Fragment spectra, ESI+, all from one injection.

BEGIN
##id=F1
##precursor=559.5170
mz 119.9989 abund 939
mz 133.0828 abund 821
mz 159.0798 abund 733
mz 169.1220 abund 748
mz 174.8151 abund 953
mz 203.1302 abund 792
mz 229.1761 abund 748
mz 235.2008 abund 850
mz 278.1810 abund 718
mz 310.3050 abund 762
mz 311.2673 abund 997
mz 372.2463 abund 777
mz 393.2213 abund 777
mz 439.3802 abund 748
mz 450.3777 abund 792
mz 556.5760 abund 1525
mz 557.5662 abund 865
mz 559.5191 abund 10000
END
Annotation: Best ion formula, uncertain: C34H68N2NaO2+. This ion alone may not settle the call. Retention 11.2 min.

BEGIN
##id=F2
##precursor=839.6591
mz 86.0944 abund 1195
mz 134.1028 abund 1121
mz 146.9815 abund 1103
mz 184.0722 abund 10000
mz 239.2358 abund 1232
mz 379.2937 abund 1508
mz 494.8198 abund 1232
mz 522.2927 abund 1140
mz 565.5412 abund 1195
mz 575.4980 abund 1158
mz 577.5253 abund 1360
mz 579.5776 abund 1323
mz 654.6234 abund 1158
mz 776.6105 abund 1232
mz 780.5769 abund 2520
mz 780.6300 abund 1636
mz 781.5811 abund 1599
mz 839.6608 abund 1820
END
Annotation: Tentatively the lipid PC O-40:5 (C48H88NO7P, [M+NH4]+). A better scan would help confirm this. Confidence 0.61. Retention 8.9 min.
Peak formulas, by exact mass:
  239.2358 = C16H31O+
  579.5776 = C37H75N2O2+
  780.6300 = C46H87NO6P+
  781.5811 = C44H82N2O7P+
  839.6608 = C48H92N2O7P+ (precursor)

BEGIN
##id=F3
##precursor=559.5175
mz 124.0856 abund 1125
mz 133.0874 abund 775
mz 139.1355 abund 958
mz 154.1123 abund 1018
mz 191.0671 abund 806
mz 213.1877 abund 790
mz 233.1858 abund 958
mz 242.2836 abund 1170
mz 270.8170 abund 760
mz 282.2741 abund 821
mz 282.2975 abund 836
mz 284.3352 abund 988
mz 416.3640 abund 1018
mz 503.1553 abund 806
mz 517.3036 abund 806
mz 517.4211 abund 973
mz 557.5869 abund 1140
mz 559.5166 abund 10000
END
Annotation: The ion is C34H68N2NaO2+. This ion alone may not settle the call. Retention 10.5 min.

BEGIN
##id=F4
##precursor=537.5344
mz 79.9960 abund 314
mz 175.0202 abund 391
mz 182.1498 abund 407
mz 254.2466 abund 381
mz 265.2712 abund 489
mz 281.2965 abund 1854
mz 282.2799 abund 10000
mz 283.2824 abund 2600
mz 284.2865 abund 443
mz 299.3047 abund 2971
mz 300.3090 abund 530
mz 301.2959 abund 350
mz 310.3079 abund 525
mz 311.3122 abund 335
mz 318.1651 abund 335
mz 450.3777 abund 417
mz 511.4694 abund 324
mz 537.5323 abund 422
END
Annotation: Likely formula C34H68N2O2 ([M+H]+, ion C34H69N2O2+). A better scan would help confirm this. Confidence 0.70. Retention 11.2 min.
Peak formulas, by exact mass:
  281.2965 = C18H37N2+
  282.2799 = C18H36NO+
  299.3047 = C18H39N2O+
  310.3079 = C20H40NO+
  537.5323 = C34H69N2O2+ (precursor)
Chance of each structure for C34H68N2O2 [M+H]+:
  0.24 N-[2-(hexadecanoylamino)ethyl]hexadecanamide, CCCCCCCCCCCCCCCC(=O)NCCNC(=O)CCCCCCCCCCCCCCC
  0.76 other

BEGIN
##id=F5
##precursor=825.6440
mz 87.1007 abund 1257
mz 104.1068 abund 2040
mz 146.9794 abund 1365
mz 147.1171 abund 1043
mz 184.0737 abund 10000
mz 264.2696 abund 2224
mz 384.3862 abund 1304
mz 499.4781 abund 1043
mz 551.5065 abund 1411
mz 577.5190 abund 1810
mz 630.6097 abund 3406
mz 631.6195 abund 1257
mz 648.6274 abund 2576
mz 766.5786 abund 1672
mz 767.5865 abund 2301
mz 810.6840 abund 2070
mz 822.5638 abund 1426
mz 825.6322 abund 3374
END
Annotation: Best ion formula, uncertain: C47H90N2O7P+. Retention 9.4 min.
Peak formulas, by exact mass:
  104.1068 = C5H14NO+
  147.1171 = C11H15+
  264.2696 = C18H34N+
  499.4781 = C30H63N2O3+
  648.6274 = C42H82NO3+
  766.5786 = C44H81NO7P+
  767.5865 = C45H84O7P+

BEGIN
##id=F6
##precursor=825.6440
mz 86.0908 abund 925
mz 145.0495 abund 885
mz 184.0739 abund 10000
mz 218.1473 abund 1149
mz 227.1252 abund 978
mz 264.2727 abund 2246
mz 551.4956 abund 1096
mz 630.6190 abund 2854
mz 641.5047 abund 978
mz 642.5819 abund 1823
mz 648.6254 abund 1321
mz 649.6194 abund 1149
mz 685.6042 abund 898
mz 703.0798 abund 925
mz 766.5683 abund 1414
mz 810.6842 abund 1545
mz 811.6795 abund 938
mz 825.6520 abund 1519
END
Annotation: Tentatively the lipid SM 42:4;O3 (C47H89N2O7P, [M+H]+). Confidence 0.57. Retention 9.3 min.
Peak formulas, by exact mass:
  145.0495 = C6H9O4+
  227.1252 = C12H19O4+
  630.6190 = C42H80NO2+
  642.5819 = C42H76NO3+
  648.6254 = C42H82NO3+
  766.5683 = C44H81NO7P+
  825.6520 = C47H90N2O7P+ (precursor)

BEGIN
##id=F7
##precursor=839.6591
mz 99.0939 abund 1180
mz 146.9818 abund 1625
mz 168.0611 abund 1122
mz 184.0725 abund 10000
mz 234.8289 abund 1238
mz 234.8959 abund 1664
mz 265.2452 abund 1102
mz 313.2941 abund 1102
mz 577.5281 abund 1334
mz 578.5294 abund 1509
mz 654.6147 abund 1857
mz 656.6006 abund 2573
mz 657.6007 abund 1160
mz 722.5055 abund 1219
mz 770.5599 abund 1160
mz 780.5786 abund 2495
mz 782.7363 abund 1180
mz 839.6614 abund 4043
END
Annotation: Tentatively the lipid PC O-40:5 (C48H88NO7P, [M+NH4]+). A better scan would help confirm this. Confidence 0.69. Retention 8.7 min.
Peak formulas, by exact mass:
  654.6147 = C44H80NO2+
  839.6614 = C48H92N2O7P+ (precursor)

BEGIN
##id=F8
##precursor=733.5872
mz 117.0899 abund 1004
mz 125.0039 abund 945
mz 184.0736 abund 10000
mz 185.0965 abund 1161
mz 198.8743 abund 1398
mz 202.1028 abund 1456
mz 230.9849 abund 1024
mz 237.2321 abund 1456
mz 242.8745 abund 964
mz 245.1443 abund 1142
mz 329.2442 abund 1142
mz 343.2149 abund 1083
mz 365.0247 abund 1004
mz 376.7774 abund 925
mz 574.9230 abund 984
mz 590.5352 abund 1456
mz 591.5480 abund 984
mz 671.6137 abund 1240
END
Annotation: Tentatively the lipid PC O-32:2 (C40H78NO7P, [M+NH4]+). Confidence 0.57. Retention 7.7 min.
Peak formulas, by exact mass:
  117.0899 = C6H13O2+
  185.0965 = C13H13O+
  237.2321 = C15H29N2+

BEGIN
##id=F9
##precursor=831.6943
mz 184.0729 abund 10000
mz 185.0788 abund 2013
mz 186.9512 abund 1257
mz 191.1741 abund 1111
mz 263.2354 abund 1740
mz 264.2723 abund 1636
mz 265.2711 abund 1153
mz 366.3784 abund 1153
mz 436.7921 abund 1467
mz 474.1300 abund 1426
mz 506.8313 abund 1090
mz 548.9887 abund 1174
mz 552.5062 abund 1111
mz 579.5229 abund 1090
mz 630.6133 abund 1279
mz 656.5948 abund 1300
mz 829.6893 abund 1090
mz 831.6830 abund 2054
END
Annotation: Best ion formula, uncertain: C47H96N2O7P+. Retention 7.1 min.
Peak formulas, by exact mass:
  191.1741 = C9H23N2O2+
  263.2354 = C18H31O+
  630.6133 = C42H80NO2+
  831.6830 = C47H96N2O7P+ (precursor)

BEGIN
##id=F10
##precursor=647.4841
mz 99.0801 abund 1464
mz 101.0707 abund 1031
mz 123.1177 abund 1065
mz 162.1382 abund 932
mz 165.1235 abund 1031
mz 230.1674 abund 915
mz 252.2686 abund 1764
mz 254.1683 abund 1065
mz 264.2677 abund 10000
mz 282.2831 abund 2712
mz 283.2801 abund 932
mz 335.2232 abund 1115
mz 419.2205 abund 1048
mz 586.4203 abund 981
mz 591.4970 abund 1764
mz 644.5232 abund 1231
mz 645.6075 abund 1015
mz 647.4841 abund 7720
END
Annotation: Small ions: 123.1177 C9H15+, 101.0707 C4H9N2O+. No confident formula. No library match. Retention 10.5 min.

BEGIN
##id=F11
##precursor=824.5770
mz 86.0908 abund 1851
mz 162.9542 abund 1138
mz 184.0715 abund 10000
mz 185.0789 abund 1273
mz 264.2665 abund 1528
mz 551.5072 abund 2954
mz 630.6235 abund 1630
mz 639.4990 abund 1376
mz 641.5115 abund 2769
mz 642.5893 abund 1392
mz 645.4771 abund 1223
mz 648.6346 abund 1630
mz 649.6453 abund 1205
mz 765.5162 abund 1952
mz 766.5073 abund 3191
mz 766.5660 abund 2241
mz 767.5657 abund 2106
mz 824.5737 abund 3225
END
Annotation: Tentatively the lipid PC 38:5;O (C46H82NO9P, [M+H]+). Confidence 0.64. Retention 9.0 min.
Peak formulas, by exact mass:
  185.0789 = C9H13O4+
  264.2665 = C18H34N+
  766.5660 = C44H81NO7P+
  824.5737 = C46H83NO9P+ (precursor)

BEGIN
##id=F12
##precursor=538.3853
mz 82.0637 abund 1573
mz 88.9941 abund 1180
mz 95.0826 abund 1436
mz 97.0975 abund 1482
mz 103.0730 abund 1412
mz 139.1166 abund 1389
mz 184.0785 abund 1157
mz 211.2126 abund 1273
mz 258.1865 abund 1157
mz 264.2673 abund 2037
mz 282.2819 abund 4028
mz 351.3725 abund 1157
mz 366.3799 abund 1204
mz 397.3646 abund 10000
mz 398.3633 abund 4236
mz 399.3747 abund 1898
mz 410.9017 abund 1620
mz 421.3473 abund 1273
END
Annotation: Best ion formula, uncertain: C27H57NO7P+. Retention 8.7 min.

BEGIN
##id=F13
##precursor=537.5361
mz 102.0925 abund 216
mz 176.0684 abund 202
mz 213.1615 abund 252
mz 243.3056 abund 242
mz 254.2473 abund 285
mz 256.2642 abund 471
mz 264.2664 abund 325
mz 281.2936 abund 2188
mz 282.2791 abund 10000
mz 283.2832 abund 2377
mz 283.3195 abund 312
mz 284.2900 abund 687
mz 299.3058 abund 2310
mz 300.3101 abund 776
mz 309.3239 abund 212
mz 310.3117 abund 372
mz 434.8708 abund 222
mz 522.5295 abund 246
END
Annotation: [M+H]+ of C34H68N2O2; a weak lead is N-[2-(hexadecanoylamino)ethyl]hexadecanamide, CCCCCCCCCCCCCCCC(=O)NCCNC(=O)CCCCCCCCCCCCCCC or something close to it. Likely class: Fatty Acyls. Confidence 0.65. Retention 10.5 min.
Peak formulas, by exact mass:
  256.2642 = C16H34NO+
  281.2936 = C18H37N2+
  282.2791 = C18H36NO+
  299.3058 = C18H39N2O+
Chance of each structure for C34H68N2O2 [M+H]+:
  0.65 N-[2-(hexadecanoylamino)ethyl]hexadecanamide, CCCCCCCCCCCCCCCC(=O)NCCNC(=O)CCCCCCCCCCCCCCC
  0.35 other

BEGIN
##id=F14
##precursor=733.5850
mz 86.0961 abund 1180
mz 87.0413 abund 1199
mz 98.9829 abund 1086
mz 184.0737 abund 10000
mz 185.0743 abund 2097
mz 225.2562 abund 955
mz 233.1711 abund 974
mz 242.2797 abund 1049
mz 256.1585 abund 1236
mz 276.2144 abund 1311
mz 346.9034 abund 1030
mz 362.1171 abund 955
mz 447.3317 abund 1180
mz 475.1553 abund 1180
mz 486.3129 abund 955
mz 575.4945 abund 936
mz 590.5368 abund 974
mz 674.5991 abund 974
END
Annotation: Likely the lipid PC O-32:2 (C40H78NO7P, [M+NH4]+). Confidence 0.74. Retention 7.7 min.
Peak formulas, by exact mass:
  86.0961 = C5H12N+
  98.9829 = H4O4P+
  225.2562 = C16H33+
  276.2144 = C14H30NO4+

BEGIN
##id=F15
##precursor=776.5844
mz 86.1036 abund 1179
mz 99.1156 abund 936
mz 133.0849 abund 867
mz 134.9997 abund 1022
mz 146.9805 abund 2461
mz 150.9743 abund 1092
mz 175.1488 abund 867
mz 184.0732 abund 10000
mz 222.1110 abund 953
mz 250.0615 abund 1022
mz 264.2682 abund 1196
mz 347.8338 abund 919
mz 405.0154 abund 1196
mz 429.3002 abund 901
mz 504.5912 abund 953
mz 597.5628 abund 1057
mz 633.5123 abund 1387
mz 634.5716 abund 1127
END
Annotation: Best ion formula, uncertain: C42H83NO9P+. A better scan would help confirm this. Confidence 0.72. Retention 8.0 min.
Peak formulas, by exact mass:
  99.1156 = C7H15+
  175.1488 = C13H19+
  222.1110 = C12H16NO3+
  250.0615 = C12H13NO3P+
  264.2682 = C18H34N+
  597.5628 = C41H73O2+
  633.5123 = C39H69O6+

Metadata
Study organism: Homo sapiens
Acquired on: maXis
Preparation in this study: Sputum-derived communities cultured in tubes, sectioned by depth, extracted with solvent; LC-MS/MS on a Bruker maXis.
Sample metadata: material: sputum culture section; treatment: tobramycin
Project: 3D WinCF Tubes
MassIVE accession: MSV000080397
